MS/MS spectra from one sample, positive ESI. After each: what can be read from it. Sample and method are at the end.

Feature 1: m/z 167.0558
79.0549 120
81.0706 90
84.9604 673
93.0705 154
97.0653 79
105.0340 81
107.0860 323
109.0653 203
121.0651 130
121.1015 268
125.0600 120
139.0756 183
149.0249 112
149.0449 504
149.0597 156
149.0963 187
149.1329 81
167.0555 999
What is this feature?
Precursor loses H2O to 149.0449. Formula: undetermined. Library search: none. Observed at 9.3 min.

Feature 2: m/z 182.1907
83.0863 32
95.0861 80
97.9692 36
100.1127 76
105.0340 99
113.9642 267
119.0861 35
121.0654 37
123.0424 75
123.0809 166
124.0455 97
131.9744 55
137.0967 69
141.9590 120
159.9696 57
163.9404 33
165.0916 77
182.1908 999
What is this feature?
Ion formula probably C12H24N+. The call may need more than this one scan. Observed at 9.3 min.

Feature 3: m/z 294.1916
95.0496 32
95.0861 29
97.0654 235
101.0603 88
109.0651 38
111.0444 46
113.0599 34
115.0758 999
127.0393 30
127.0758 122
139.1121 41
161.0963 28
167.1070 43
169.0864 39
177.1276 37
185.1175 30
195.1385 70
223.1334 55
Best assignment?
Likely formula C13H24O6 ([M+NH4]+, ion C13H28NO6+). Observed at 9.3 min.

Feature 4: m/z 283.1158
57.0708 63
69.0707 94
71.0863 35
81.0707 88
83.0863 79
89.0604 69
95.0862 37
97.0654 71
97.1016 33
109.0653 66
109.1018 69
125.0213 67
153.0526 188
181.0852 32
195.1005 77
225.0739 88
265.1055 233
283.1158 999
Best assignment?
Precursor loses H2O to 265.1055. Ion formula probably C12H20NaO6+. Observed at 9.3 min.

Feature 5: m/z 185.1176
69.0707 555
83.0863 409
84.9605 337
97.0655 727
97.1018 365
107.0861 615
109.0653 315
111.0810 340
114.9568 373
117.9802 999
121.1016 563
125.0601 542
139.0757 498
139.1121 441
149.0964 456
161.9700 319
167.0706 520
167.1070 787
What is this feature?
Precursor loses H2O to 167.1070, 2 H2O to 149.0964, C2H6O to 139.0757, CH2O2 + H2O to 121.1016. Likely formula C10H16O3 ([M+H]+, ion C10H17O3+). Observed at 9.3 min.

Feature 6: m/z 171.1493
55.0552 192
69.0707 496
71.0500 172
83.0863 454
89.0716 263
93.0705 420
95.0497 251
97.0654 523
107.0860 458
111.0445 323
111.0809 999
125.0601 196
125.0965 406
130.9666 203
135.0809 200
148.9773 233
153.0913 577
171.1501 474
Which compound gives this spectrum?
Ion formula probably C9H19N2O+. May be an in-source fragment. Observed at 9.3 min.

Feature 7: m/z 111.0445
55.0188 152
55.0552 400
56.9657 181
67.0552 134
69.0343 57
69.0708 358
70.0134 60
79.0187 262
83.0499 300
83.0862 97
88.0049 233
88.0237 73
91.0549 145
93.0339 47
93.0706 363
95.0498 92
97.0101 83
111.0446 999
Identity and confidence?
Precursor loses CO to 83.0499, CH4O to 79.0187, C2H2O to 69.0343, CO2 to 67.0552. Likely formula C6H6O2 ([M+H]+, ion C6H7O2+). Observed at 9.3 min.

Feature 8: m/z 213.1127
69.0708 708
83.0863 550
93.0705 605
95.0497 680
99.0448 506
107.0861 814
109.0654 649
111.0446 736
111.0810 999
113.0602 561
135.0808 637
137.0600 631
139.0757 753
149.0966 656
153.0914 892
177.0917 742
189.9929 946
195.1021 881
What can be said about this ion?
Precursor loses H2O to 195.1021, 2 H2O to 177.0917, C2H4O2 to 153.0914, CH2O2 + H2O to 149.0966. Composition C11H17O4+; not identified further. This scan alone may not settle the call. Observed at 9.3 min.

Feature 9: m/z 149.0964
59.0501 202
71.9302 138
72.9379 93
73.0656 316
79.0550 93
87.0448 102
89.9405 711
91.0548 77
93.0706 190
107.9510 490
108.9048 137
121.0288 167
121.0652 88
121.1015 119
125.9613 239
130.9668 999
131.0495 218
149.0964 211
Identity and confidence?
Precursor loses CO to 121.1015. Composition C10H13O+; not identified further. This scan alone may not settle the call. Observed at 9.4 min.

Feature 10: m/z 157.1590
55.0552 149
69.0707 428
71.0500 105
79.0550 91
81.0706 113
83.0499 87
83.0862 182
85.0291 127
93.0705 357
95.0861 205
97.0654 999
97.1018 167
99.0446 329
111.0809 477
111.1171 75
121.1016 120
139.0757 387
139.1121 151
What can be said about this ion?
Composition C10H21O+; not identified further. Some main peaks are unassigned, so the spectrum may be mixed. Observed at 9.4 min.

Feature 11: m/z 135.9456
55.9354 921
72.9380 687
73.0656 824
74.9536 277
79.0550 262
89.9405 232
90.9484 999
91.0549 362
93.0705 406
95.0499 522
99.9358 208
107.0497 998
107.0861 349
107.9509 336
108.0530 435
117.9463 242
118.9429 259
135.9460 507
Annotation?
Reads as inorganic or metal-containing ion. Observed at 9.4 min.

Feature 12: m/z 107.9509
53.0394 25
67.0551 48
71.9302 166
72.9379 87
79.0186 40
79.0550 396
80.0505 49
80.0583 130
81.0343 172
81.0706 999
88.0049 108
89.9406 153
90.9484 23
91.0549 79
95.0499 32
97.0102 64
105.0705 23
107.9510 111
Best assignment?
Probably not a sample metabolite as such: iron adduct ion, FeH4O3+. Observed at 9.4 min.

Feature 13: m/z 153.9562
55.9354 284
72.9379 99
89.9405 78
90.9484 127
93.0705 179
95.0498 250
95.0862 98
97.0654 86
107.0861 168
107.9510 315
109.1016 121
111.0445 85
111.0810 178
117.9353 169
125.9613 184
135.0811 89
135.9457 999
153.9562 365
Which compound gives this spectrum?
Reads as inorganic or metal-containing ion. Observed at 9.4 min.

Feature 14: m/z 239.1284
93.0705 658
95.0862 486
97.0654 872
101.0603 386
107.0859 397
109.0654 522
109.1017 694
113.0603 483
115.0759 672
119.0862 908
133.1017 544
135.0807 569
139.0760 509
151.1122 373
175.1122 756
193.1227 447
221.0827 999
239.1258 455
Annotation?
Precursor loses CH2O2 to 193.1227, CH2O2 + H2O to 175.1122, C5H8O4 to 107.0859, C6H10O4 to 93.0705. Composition C13H19O4+; not identified further. Observed at 9.4 min.

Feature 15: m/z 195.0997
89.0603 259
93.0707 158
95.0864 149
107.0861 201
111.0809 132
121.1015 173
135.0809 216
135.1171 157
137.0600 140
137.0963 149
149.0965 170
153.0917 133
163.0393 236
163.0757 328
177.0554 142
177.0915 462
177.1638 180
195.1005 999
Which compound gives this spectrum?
Likely formula C9H16O3 ([M+Na]+, ion C9H16NaO3+). Observed at 9.4 min.

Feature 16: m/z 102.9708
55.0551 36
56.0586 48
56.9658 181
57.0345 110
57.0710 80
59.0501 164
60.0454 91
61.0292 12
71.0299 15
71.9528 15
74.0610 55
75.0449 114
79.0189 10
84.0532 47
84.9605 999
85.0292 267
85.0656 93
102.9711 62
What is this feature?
Precursor loses H2O to 84.9605, CH2O2 to 56.9658. Formula: undetermined. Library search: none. Observed at 9.4 min.

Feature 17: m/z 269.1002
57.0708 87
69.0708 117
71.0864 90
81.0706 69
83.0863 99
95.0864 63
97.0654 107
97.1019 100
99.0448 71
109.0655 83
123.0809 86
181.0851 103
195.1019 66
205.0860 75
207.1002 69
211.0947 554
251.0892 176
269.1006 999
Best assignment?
Precursor loses H2O to 251.0892. Likely formula C11H18O6 ([M+Na]+, ion C11H18NaO6+). Observed at 9.4 min.

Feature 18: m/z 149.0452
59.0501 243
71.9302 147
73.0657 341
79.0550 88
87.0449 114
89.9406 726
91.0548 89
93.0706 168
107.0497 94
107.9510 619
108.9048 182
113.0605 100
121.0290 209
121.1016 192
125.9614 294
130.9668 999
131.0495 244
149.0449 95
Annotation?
Low-mass fragments fit 87.0449 C4H7O2+, 79.0550 C6H7+, 73.0657 C4H9O+, 59.0501 C3H7O+. Formula: undetermined. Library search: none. Observed at 9.4 min.

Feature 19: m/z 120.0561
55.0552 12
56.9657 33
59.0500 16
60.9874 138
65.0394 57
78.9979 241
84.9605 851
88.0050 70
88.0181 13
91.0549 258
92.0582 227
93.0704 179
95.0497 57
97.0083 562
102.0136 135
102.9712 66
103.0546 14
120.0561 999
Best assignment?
Ion formula probably C6H6N3+. Observed at 9.4 min.

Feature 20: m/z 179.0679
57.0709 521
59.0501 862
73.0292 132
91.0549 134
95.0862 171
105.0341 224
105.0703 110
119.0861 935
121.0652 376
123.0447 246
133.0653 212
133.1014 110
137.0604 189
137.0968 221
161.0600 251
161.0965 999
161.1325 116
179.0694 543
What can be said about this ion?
Ion formula probably C8H12NaO3+. Observed at 9.4 min.

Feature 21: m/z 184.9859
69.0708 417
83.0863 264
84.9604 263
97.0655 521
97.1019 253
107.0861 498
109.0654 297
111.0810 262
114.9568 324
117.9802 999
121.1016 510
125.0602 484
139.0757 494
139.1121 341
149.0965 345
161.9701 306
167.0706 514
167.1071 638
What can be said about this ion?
Formula: undetermined. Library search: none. Observed at 9.4 min.

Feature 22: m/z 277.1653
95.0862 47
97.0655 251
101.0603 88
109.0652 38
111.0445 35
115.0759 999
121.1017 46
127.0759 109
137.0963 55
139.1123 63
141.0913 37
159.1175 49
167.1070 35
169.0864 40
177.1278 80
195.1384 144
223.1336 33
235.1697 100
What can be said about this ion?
Likely formula C13H24O6 ([M+H]+, ion C13H25O6+). Observed at 9.4 min.

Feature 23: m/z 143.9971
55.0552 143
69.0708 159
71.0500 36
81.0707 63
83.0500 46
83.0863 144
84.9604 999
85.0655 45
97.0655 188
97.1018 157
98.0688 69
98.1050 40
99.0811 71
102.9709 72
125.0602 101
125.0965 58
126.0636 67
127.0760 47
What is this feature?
Formula: undetermined. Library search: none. Observed at 9.4 min.

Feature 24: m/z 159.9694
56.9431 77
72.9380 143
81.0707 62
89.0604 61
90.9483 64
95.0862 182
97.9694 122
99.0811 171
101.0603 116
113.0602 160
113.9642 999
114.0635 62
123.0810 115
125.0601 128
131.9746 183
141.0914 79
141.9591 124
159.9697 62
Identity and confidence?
Precursor loses H2O to 141.9591, CO to 131.9746, CH2O2 to 113.9642. Ion formula probably C4H2NO4S+. The call may need more than this one scan. Observed at 9.4 min.

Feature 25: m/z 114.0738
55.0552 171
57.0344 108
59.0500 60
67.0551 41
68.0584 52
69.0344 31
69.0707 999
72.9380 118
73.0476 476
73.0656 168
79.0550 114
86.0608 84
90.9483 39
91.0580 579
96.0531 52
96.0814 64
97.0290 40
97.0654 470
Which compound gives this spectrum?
Formula: undetermined. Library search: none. Observed at 9.4 min.

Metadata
Source given for the study: C57BL/6
Mass spectrometer: Q-Exactive
Study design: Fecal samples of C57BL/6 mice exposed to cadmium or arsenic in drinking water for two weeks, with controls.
Method: nanoLC Q-Exactive positive DDA
Data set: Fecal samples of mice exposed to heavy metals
